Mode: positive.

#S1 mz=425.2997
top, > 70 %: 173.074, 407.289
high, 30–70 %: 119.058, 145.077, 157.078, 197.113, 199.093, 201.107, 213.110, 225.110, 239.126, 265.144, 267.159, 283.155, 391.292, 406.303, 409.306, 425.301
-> Precursor loses H2O to 407.289. Observed at 317 s.

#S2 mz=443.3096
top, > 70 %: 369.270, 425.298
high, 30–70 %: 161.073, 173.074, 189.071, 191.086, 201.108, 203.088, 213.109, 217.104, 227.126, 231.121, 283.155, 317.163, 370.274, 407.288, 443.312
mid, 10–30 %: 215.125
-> Precursor loses H2O to 425.298, 2 H2O to 407.288. Observed at 334 s.

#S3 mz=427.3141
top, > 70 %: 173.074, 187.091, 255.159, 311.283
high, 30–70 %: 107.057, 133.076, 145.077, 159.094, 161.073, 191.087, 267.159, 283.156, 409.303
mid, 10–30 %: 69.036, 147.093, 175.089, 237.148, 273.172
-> Precursor loses H2O to 409.303. Small ions: 133.076 C8H9N2+. Observed at 343 s.

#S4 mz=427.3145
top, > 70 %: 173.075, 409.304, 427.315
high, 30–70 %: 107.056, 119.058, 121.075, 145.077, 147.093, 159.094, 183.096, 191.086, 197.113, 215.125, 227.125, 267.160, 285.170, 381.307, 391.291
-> Precursor loses H2O to 409.304, 2 H2O to 391.291, CH2O2 to 381.307. Observed at 335 s.

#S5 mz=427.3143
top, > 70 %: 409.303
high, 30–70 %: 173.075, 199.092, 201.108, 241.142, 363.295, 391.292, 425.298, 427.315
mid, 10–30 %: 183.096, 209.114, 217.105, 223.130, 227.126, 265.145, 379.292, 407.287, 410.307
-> Precursor loses H2O to 409.303, 2 H2O to 391.292. Observed at 328 s.

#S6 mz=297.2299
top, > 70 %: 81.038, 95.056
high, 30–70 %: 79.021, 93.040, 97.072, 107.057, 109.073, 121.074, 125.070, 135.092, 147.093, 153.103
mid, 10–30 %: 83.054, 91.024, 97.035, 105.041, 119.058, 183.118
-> Small ions: 135.092 C8H11N2+. Observed at 324 s.

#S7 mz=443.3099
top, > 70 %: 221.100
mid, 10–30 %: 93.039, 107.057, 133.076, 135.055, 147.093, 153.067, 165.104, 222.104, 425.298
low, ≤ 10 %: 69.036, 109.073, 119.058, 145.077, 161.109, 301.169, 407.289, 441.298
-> Precursor loses H2O to 425.298. Small ions: 133.076 C8H9N2+. Observed at 343 s.

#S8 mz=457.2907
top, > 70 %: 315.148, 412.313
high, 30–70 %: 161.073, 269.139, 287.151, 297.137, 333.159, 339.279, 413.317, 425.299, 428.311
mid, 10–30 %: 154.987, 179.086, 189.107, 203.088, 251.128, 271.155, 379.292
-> Unassigned. Observed at 321 s.

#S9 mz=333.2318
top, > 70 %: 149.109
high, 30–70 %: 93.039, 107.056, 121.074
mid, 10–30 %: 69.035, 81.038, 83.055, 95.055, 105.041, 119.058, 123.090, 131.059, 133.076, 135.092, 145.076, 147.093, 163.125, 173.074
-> Small ions: 145.076 C9H9N2+, 135.092 C8H11N2+, 133.076 C8H9N2+. Observed at 345 s.

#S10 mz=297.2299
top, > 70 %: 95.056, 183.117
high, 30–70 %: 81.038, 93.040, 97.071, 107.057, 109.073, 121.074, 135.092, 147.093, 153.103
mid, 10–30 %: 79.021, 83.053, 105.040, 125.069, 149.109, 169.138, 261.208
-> Precursor loses 2 H2O to 261.208. Small ions: 135.092 C8H11N2+. Observed at 322 s.

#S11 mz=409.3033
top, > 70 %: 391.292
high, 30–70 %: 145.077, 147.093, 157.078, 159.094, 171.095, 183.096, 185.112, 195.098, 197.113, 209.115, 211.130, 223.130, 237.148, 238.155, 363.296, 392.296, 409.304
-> Precursor loses H2O to 391.292, CH2O2 to 363.296. Observed at 330 s.

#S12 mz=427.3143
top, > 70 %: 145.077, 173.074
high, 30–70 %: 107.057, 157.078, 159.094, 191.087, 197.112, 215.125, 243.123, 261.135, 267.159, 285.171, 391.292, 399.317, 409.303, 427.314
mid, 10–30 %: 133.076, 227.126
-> Precursor loses H2O to 409.303, CO to 399.317, 2 H2O to 391.292. Small ions: 133.076 C8H9N2+. Observed at 337 s.

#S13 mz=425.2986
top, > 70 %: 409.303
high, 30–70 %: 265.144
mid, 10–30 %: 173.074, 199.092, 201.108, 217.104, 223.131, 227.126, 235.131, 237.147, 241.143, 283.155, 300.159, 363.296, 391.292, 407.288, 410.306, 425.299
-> Precursor loses H2O to 407.288. Observed at 328 s.

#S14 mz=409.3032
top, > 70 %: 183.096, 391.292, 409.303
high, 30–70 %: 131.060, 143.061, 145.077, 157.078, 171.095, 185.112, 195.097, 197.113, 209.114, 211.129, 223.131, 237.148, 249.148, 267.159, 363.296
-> Precursor loses H2O to 391.292, CH2O2 to 363.296. Small ions: 131.060 C8H7N2+. Observed at 329 s.

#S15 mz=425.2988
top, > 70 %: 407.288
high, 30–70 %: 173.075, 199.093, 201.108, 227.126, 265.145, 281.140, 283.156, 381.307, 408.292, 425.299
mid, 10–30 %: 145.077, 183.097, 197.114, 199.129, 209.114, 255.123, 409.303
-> Precursor loses H2O to 407.288, CO2 to 381.307. Observed at 320 s.

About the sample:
Organism: Amanita protecta
Mass spectrometer: impact HD
Sample metadata: setting: wild collected, mushroom festival, rural; material: mushroom fruiting body tissue; extract: methanol
Dataset: Mount Pisgah Mushrooms 2019 Samples
